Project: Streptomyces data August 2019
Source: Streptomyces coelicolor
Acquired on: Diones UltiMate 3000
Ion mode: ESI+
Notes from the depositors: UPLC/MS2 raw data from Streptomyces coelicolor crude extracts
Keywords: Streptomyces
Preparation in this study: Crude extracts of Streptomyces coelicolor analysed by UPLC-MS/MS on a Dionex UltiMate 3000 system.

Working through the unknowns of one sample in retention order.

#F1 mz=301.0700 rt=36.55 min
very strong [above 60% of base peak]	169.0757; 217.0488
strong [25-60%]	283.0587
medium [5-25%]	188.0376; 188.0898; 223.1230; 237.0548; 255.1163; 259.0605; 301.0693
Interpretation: Best ion formula, uncertain: C16H13O6+.
Peak assignments: m/z 217.0488 C12H9O4+; m/z 237.0548 C15H9O3+; m/z 259.0605 C14H11O5+; m/z 283.0587 C16H11O5+; m/z 301.0693 C16H13O6+ precursor

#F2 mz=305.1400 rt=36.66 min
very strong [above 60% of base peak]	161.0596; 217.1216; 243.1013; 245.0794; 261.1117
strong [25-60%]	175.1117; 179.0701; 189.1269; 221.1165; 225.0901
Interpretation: Probably not a sample metabolite as such: calcium adduct ion, CaC11H25N2O5+.

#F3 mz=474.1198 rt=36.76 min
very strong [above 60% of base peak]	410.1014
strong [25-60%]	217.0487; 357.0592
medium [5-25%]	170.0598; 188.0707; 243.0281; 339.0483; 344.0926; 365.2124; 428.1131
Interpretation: Losses from the precursor: CH2O2 + H2O to 410.1014. Formula candidates: C26H20NO8+, score 0.47. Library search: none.
